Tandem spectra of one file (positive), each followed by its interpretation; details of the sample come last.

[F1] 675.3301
60.056 12
70.065 100 C4H8N+
84.045 10 C4H6NO+
86.096 19 C5H12N+
97.076 4 C5H9N2+
98.060 5 C5H8NO+
102.055 7 C4H8NO2+
112.087 45 C5H10N3+
115.087 9 C5H11N2O+
116.071 5 C5H10NO2+
140.082 15 C6H10N3O+
148.061 6
157.109 13 C6H13N4O+
199.108 16 C9H15N2O3+
215.140 16 C10H19N2O3+
226.119 7 C10H16N3O3+
227.103 14 C10H15N2O4+
241.083 6
241.130 86 C10H17N4O3+
258.157 7 C10H20N5O3+
259.093 7 C10H15N2O6+
269.124 20
286.153 5
675.323 5
-> Tentatively CC(C)CC(NC(=O)C(CCC(=O)O)NC(=O)C(N)CCCN=C(N)N)C(=O)NC(CCC(=O)O)C(=O)NC(CCC(=O)O)C(=O)O or a related isomer (C27H46N8O12, [M+H]+). (p = 0.50). Observed at 1.0 min.

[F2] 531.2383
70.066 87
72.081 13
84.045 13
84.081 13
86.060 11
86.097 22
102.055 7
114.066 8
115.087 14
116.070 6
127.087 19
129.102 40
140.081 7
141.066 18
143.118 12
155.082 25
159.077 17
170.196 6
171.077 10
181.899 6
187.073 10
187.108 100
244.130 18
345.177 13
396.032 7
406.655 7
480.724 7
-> By mass alone: 159.077 C6H11N2O3+, 155.082 C7H11N2O2+, 143.118 C7H15N2O+, 141.066 C6H9N2O2+, 140.081 C6H10N3O+, 129.102 C6H13N2O+, 127.087 C6H11N2O+, 115.087 C5H11N2O+, 114.066 C4H8N3O+, 102.055 C4H8NO2+, 86.097 C5H12N+, 86.060 C4H8NO+, 84.081 C5H10N+, 84.045 C4H6NO+, 72.081 C4H10N+, 70.066 C4H8N+. Commonly read as 86.097 (leucine or isoleucine immonium), 70.066 (proline immonium), though other structures fit. Observed at 1.0 min.

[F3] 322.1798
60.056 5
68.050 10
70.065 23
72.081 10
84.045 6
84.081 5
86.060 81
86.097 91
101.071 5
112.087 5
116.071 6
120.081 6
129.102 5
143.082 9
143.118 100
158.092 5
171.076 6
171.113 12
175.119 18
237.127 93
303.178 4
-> By mass alone: 171.113 C8H15N2O2+, 158.092 C6H12N3O2+, 143.118 C7H15N2O+, 143.082 C6H11N2O2+, 120.081 C8H10N+, 116.071 C5H10NO2+, 112.087 C5H10N3+, 86.097 C5H12N+, 86.060 C4H8NO+, 84.045 C4H6NO+, 72.081 C4H10N+, 70.065 C4H8N+, 68.050 C4H6N+. Commonly read as 86.097 (leucine or isoleucine immonium), 70.065 (proline immonium), though other structures fit. Formula candidates: C13H28N3O4S+, score 0.46. Observed at 0.9 min.

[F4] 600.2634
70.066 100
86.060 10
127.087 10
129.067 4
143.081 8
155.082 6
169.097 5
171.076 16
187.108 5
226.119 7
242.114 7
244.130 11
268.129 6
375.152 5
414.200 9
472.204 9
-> By mass alone: 171.076 C7H11N2O3+, 143.081 C6H11N2O2+, 127.087 C6H11N2O+, 86.060 C4H8NO+, 70.066 C4H8N+. Commonly read as 70.066 (proline immonium), though other structures fit. Observed at 0.9 min.

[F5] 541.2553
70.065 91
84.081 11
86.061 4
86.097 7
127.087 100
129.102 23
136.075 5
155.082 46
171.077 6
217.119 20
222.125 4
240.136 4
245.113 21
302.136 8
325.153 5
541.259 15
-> By mass alone: 155.082 C7H11N2O2+, 129.102 C6H13N2O+, 127.087 C6H11N2O+, 86.097 C5H12N+, 84.081 C5H10N+, 70.065 C4H8N+. Commonly read as 70.065 (proline immonium), though other structures fit. Formula candidates: C29H37N2O8+, score 0.48. Observed at 1.0 min.

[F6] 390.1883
84.045 19 C4H6NO+
86.097 100 C5H12N+
102.055 20 C4H8NO2+
130.050 13 C5H8NO3+
148.061 28 C5H10NO4+
197.128 14 C10H17N2O2+
215.139 58 C10H19N2O3+
241.082 9 C10H13N2O5+
243.134 35 C11H19N2O4+
259.093 18 C10H15N2O6+
277.102 4 C10H17N2O7+
-> Tentatively Leu-Glu-Glu, CC(C)CC(N)C(=O)NC(CCC(=O)O)C(=O)NC(CCC(=O)O)C(=O)O or a related isomer (C16H27N3O8, [M+H]+). Likely class: Polypeptides. (p = 0.52). Observed at 1.0 min.
Structure candidates for C16H27N3O8 [M+H]+, most likely first: Leu-Glu-Glu, CC(C)CC(N)C(=O)NC(CCC(=O)O)C(=O)NC(CCC(=O)O)C(=O)O: 0.40; Ile-Glu-Glu, CCC(C)C(N)C(=O)NC(CCC(=O)O)C(=O)NC(CCC(=O)O)C(=O)O: 0.06; not listed: 0.54

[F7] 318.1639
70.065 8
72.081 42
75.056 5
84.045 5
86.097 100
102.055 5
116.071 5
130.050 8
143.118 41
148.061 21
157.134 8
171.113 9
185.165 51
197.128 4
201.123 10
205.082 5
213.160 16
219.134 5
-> By mass alone: 157.134 C8H17N2O+, 143.118 C7H15N2O+, 102.055 C4H8NO2+, 86.097 C5H12N+, 84.045 C4H6NO+, 75.056 C2H7N2O+, 72.081 C4H10N+, 70.065 C4H8N+. Commonly read as 86.097 (leucine or isoleucine immonium), though other structures fit. Formula candidates: C17H24N3OS+, score 0.50. Observed at 1.0 min.

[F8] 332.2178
72.081 33 C4H10N+
86.097 100 C5H12N+
102.055 4 C4H8NO2+
185.165 57 C10H21N2O+
199.181 6 C11H23N2O+
201.087 7 C8H13N2O4+
213.160 20 C11H21N2O2+
215.139 9 C10H19N2O3+
243.134 5 C11H19N2O4+ loss of C4H11NO
-> Ion C15H30N3O5+, likely [M+H]+ of C15H29N3O5; structure open. (p = 0.97). Observed at 1.1 min.
Structure candidates for C15H29N3O5 [M+H]+, most likely first: Ile-Ile-Ser, CCC(C)C(N)C(=O)NC(C(=O)NC(CO)C(=O)O)C(C)CC: 0.09; Ile-Leu-Ser, CCC(C)C(N)C(=O)NC(CC(C)C)C(=O)NC(CO)C(=O)O: 0.08; Leu-Ile-Ser, CCC(C)C(NC(=O)C(N)CC(C)C)C(=O)NC(CO)C(=O)O: 0.07; Leu-Leu-Ser, CC(C)CC(N)C(=O)NC(CC(C)C)C(=O)NC(CO)C(=O)O: 0.05; not listed: 0.71

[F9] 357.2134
70.066 99 C4H8N+
72.081 10 C4H10N+
84.045 7 C4H6NO+
84.081 25 C5H10N+
86.097 62 C5H12N+
116.071 6 C5H10NO2+
127.086 8 C6H11N2O+
129.102 100 C6H13N2O+
130.050 13 C5H8NO3+
131.118 7 C6H15N2O+
143.118 4 C7H15N2O+
147.076 44 C5H11N2O3+
155.082 17 C7H11N2O2+
183.149 20 C10H19N2O+
187.108 10 C8H15N2O3+
211.144 14 C11H19N2O2+
222.124 9 C11H16N3O2+
225.123 4 C11H17N2O3+
227.103 9 C10H15N2O4+
240.134 27 C11H18N3O3+
242.149 10 C11H20N3O3+
244.129 87 C10H18N3O4+
258.145 10 C11H20N3O4+ loss of C5H9NO
357.214 49 precursor
-> Tentatively Ile-Pro-Gln, CCC(C)C(N)C(=O)N1CCCC1C(=O)NC(CCC(N)=O)C(=O)O or a related isomer (C16H28N4O5, [M+H]+). (p = 0.52). Observed at 1.1 min.
Structure candidates for C16H28N4O5 [M+H]+, most likely first: Leu-Pro-Gln, CC(C)CC(N)C(=O)N1CCCC1C(=O)NC(CCC(N)=O)C(=O)O: 0.15; Ile-Pro-Gln, CCC(C)C(N)C(=O)N1CCCC1C(=O)NC(CCC(N)=O)C(=O)O: 0.12; not listed: 0.73

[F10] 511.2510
70.066 73 C4H8N+
86.060 9 C4H8NO+
127.087 100 C6H11N2O+
155.082 40 C7H11N2O2+
171.076 6 C7H11N2O3+
187.108 31 C8H15N2O3+
250.119 5 C12H16N3O3+
268.130 5 C12H18N3O4+
325.151 8 C14H21N4O5+
357.178 9 C15H25N4O6+
511.253 6 precursor
-> Tentatively CC(NC(=O)C1CCCN1C(=O)CNC(=O)C1CC(O)CN1C(=O)C1CCCN1C(=O)CN)C(=O)O or a related isomer (C22H34N6O8, [M+H]+). (p = 0.65). Observed at 0.9 min.
Structure candidates for C22H34N6O8 [M+H]+, most likely first: CC(NC(=O)C1CCCN1C(=O)CNC(=O)C1CC(O)CN1C(=O)C1CCCN1C(=O)CN)C(=O)O: 0.65; not listed: 0.35

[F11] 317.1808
70.066 27 C4H8N+
71.069 5
72.081 8 C4H10N+
75.056 29 C2H7N2O+
84.045 8 C4H6NO+
84.081 10 C5H10N+
86.097 100 C5H12N+
101.071 7 C4H9N2O+
110.071 5 C5H8N3+
120.081 6 C8H10N+
129.066 15 C5H9N2O2+
129.103 8 C6H13N2O+
130.050 8 C5H8NO3+
132.102 19 C6H14NO2+
141.066 26 C6H9N2O2+
143.118 21 C7H15N2O+
147.077 12 C5H11N2O3+
152.034 8 C7H6NO3+
157.134 4 C8H17N2O+
169.061 29 C7H9N2O3+
171.113 7 C8H15N2O2+
186.088 42 C7H12N3O3+
189.123 16 C8H17N2O3+
203.139 7 C9H19N2O3+
254.150 8 C12H20N3O3+ loss of CH5NO2
-> Ion C13H25N4O5+, likely [M+H]+ of C13H24N4O5; structure open. (p = 0.90). Observed at 1.1 min.

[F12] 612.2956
70.066 100 C4H8N+
86.060 7 C4H8NO+
127.087 8 C6H11N2O+
155.082 8 C7H11N2O2+
171.077 5 C7H11N2O3+
187.108 20 C8H15N2O3+
268.130 6 C12H18N3O4+
357.178 7 C15H25N4O6+
454.231 12 C20H32N5O7+
-> Ion C26H42N7O10+, likely [M+H]+ of C26H41N7O10; structure open. (p = 0.82). Observed at 1.1 min.

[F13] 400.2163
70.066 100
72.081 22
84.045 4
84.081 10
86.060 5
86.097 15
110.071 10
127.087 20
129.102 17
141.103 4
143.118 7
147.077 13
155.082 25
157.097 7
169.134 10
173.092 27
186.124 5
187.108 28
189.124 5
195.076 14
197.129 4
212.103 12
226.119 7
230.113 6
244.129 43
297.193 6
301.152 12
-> By mass alone: 173.092 C7H13N2O3+, 169.134 C9H17N2O+, 157.097 C7H13N2O2+, 155.082 C7H11N2O2+, 147.077 C5H11N2O3+, 143.118 C7H15N2O+, 129.102 C6H13N2O+, 127.087 C6H11N2O+, 110.071 C5H8N3+, 86.097 C5H12N+, 84.081 C5H10N+, 72.081 C4H10N+, 70.066 C4H8N+. Commonly read as 70.066 (proline immonium), though other structures fit. Observed at 1.0 min.

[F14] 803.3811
70.066 25 C4H8N+
84.081 100 C5H10N+
101.108 5 C5H13N2+
129.102 17 C6H13N2O+
183.150 5 C10H19N2O+
185.092 8 C8H13N2O3+
235.092 5 C8H15N2O6+
240.135 7 C11H18N3O3+
258.145 8 C11H20N3O4+
332.146 9
-> Ion C33H55N8O15+, likely [M+H]+ of C33H54N8O15; structure open. (p = 0.83). Observed at 1.1 min.
Structure candidates for C33H54N8O15 [M+H]+, most likely first: CC(C)C(NC(=O)C(CC(=O)O)NC(=O)C(CCC(=O)O)NC(=O)C(N)CCCCN)C(=O)N1CCCC1C(=O)NC(CO)C(=O)NC(CCC(=O)O)C(=O)O (in silico): 0.20; not listed: 0.80

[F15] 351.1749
58.066 4 C3H8N+
70.066 21 C4H8N+
72.081 9 C4H10N+
84.045 17 C4H6NO+
84.081 8 C5H10N+
86.060 44 C4H8NO+
86.097 77 C5H12N+
101.071 9 C4H9N2O+
108.044 6 C6H6NO+
110.071 5
118.086 10 C5H12NO2+
120.081 52 C8H10N+
128.107 5 C7H14NO+
129.102 7 C6H13N2O+
130.050 72 C5H8NO3+
132.102 6 C6H14NO2+
143.118 16 C7H15N2O+
147.077 100 C5H11N2O3+
175.118 4
177.102 42 C10H13N2O+
185.128 7 C9H17N2O2+
189.124 22 C8H17N2O3+
221.129 18 C12H17N2O2+
231.134 31 C10H19N2O4+
267.134 81 C13H19N2O4+ loss of CH8O4
297.144 6 C14H21N2O5+ loss of 3 H2O
315.155 11 C14H23N2O6+ loss of 2 H2O
-> Ion formula probably C14H27N2O8+. This scan alone may not settle the call. (p = 0.50). Observed at 1.0 min.

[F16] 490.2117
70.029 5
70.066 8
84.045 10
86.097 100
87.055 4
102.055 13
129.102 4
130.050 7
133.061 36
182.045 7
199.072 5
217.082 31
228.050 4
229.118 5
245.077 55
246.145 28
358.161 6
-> Likely magnesium adduct ion: MgC18H34N4O10+. (p = 0.54). Observed at 1.1 min.

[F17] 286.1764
70.066 71 C4H8N+
72.081 25 C4H10N+
86.097 7 C5H12N+
116.071 100 C5H10NO2+
127.087 13 C6H11N2O+
141.102 10 C7H13N2O+
143.118 41 C7H15N2O+
155.082 6 C7H11N2O2+
169.097 8 C8H13N2O2+
171.113 10 C8H15N2O2+
286.176 6 precursor
-> Tentatively Ala-Val-Pro, CC(N)C(=O)NC(C(=O)N1CCCC1C(=O)O)C(C)C or a related isomer (C13H23N3O4, [M+H]+). Likely class: Carboxylic acids and derivatives. (p = 0.50). Observed at 1.0 min.
Structure candidates for C13H23N3O4 [M+H]+, most likely first: Ala-Val-Pro, CC(N)C(=O)NC(C(=O)N1CCCC1C(=O)O)C(C)C: 0.50; Val-Ala-Pro, CC(NC(=O)C(N)C(C)C)C(=O)N1CCCC1C(=O)O: 0.04; CC(C)CC(N)C(=O)NCC(=O)N1CCCC1C(=O)O: 0.04; not listed: 0.42

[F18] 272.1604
70.066 84 C4H8N+
72.081 8 C4H10N+
86.097 7 C5H12N+
127.087 100 C6H11N2O+
155.082 51 C7H11N2O2+
215.139 20 C10H19N2O3+ loss of C2H3NO
272.161 12 precursor
-> Tentatively Gly-Pro-Val, CC(C)C(NC(=O)C1CCCN1C(=O)CN)C(=O)O or a related isomer (C12H21N3O4, [M+H]+). (p = 0.68). Observed at 0.9 min.
Structure candidates for C12H21N3O4 [M+H]+, most likely first: Gly-Pro-Val, CC(C)C(NC(=O)C1CCCN1C(=O)CN)C(=O)O: 0.68; not listed: 0.32

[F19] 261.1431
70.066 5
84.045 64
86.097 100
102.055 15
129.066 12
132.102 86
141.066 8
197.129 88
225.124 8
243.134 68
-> By mass alone: 141.066 C6H9N2O2+, 132.102 C6H14NO2+, 129.066 C5H9N2O2+, 102.055 C4H8NO2+, 86.097 C5H12N+, 84.045 C4H6NO+. Commonly read as 86.097 (leucine or isoleucine immonium), 84.045 (glutamate or glutamine fragment), though other structures fit. Observed at 1.1 min.

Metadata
MS platform: Q Exactive
Preparation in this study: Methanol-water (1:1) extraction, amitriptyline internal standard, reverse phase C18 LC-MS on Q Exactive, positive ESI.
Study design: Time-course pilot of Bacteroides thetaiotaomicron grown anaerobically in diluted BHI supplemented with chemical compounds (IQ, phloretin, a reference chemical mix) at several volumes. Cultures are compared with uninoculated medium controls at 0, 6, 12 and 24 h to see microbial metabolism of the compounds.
Medium: diluted BHI
Extract: methanol-water (1:1)
Time: 6 h
Treatment: none (BHI only)
Run type: medium control
Setting: anaerobic
Method: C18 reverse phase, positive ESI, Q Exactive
Title: Bacteroides thetaiotaomicron
Accession: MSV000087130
